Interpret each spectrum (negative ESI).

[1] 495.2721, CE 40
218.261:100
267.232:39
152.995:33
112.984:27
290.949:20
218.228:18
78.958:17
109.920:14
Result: Tentative composition C23H44O9P-. Much of the strong signal is not assigned to this ion. The spectrum may be mixed. Eluted at 8.9 min.

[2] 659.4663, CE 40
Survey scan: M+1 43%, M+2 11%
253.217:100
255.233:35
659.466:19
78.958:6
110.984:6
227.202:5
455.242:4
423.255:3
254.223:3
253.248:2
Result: C36H68O8P-; most likely C36H69O8P as [M-H]-. No structure assigned. Confidence 0.99. Eluted at 8.9 min.
Chance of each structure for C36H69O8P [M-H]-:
- CCCCC=CCCCCCCCCCC(=O)OC(COC(=O)CCCCCCCCCCCCCCC)COP(=O)(O)OC (0.29)
- none of these (0.71)
Peaks:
- 659.466 precursor
- 255.233 C16H31O2-
- 253.217 C16H29O2-
- 227.202 C14H27O2-
- 110.984 CH4O4P-
- 78.958 O3P-

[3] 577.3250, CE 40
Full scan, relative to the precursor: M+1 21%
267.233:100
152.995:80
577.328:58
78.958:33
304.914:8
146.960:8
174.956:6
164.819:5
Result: Tentative composition C27H50N2O9P-. Confidence 0.81. Eluted at 8.9 min.
Peaks:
- 577.328 precursor
- 267.233 C17H31O2-
- 152.995 C3H6O5P-
- 146.960 C2N2O4P-
- 78.958 O3P-

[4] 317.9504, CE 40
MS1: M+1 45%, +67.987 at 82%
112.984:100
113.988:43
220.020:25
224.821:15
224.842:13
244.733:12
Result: Likely inorganic or metal-containing ion. Confidence 0.65. Eluted at 8.9 min.

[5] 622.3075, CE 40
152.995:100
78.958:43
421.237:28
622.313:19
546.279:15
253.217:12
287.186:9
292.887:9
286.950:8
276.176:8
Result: C27H49N3O11P-; most likely C27H50N3O11P as [M-H]-. No structure assigned. Confidence 0.78. Eluted at 8.9 min.
Peaks:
- 622.313 precursor
- 276.176 C20H22N-
- 253.217 C16H29O2-
- 78.958 O3P-

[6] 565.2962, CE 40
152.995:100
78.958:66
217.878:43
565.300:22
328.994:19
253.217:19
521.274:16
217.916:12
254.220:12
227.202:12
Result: Ion formula C26H47NO10P-; adduct and structure open. Class: Glycerophospholipids. What was isolated is the M+1 isotope of that ion. Confidence 0.91. The spectrum may be mixed. Eluted at 8.9 min.

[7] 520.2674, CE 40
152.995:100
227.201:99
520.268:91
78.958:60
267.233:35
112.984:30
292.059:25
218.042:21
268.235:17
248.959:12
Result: Tentative composition C24H43NO9P-. This ion alone may not settle the call. Confidence 0.87. The spectrum may be mixed. Eluted at 8.9 min.
Peaks:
- 520.268 precursor
- 292.059 C10H15NO7P-
- 267.233 C17H31O2-
- 227.201 C14H27O2-
- 218.042 C4H13NO7P-
- 152.995 C3H6O5P-
- 78.958 O3P-

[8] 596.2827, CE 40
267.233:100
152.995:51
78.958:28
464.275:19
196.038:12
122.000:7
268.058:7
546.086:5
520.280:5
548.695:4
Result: Tentative composition C26H47NO12P-. Confidence 0.71. The spectrum may be mixed. Eluted at 8.9 min.
Peaks:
- 464.275 C22H43NO7P-
- 268.058 C8H15NO7P-
- 267.233 C17H31O2-
- 152.995 C3H6O5P-
- 122.000 C2H5NO3P-
- 78.958 O3P-

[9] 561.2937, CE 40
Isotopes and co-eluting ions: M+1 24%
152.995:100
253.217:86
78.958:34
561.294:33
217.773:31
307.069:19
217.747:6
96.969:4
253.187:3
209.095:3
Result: C26H46N2O9P-; most likely C26H47N2O9P as [M-H]-. No structure assigned. Confidence 0.73. Eluted at 8.9 min.
Peaks:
- 561.294 precursor
- 253.217 C16H29O2-
- 78.958 O3P-

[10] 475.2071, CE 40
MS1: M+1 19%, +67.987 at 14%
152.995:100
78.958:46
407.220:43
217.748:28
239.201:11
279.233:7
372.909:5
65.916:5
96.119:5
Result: Tentatively the lipid LPA 16:1 (C19H37O7P, [M-H+HCOONa]-). This ion alone may not settle the call. Confidence 0.50. Eluted at 8.9 min.
Peaks:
- 407.220 C19H36O7P- loss of CHNaO2
- 279.233 C18H31O2-
- 239.201 C15H27O2-
- 78.958 O3P-

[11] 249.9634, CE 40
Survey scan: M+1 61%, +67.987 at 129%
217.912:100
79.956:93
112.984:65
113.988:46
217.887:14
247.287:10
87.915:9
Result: Likely inorganic or metal-containing ion. Confidence 0.80. Eluted at 8.9 min.

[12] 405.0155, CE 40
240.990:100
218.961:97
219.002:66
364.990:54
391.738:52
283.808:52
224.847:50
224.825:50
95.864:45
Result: Likely inorganic or metal-containing ion. Confidence 0.65. The spectrum may be mixed. Eluted at 8.9 min.

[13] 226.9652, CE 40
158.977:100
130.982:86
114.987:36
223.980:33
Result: Likely inorganic or metal-containing ion. Confidence 0.65. The spectrum may be mixed. Eluted at 9.0 min.

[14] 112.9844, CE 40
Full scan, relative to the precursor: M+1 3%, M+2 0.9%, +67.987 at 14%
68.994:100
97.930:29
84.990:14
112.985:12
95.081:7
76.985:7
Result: Tentatively Trifluoroacetic acid, O=C(O)C(F)(F)F or a related isomer (C2HF3O2, [M-H]-). Class: Carboxylic acids and derivatives. Confidence 0.52. Eluted at 9.0 min.
Chance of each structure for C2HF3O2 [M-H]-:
- Trifluoroacetic acid, O=C(O)C(F)(F)F (0.48)
- none of these (0.52)
Peaks:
- 112.985 precursor
- 84.990 CF3O- loss of CO
- 68.994 CF3- loss of CO2

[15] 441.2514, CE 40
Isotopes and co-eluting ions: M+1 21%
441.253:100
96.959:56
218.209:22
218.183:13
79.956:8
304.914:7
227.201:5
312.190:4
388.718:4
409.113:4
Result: Tentatively CCCCCCCCCCCCOCCOCCOCCOCCOS(=O)(=O)O or a related isomer (C20H42O8S, [M-H]-). This scan alone may not settle the call. Confidence 0.53. Eluted at 9.0 min.
Chance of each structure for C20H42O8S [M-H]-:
- CCCCCCCCCCCCOCCOCCOCCOCCOS(=O)(=O)O (0.53)
- none of these (0.47)
Peaks:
- 441.253 precursor
- 227.201 C14H27O2-
- 96.959 HO4S-

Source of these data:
Species: Edwardsiella tarda
Instrument: Agilent 6470A
Preparation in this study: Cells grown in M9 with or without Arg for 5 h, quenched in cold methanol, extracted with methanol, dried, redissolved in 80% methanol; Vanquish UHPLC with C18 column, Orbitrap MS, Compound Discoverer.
This injection: strain: ATCC 15947; medium: M9 minimal medium; time: 5 h; treatment: exogenous L-arginine; material: Bacterial cells
Dataset: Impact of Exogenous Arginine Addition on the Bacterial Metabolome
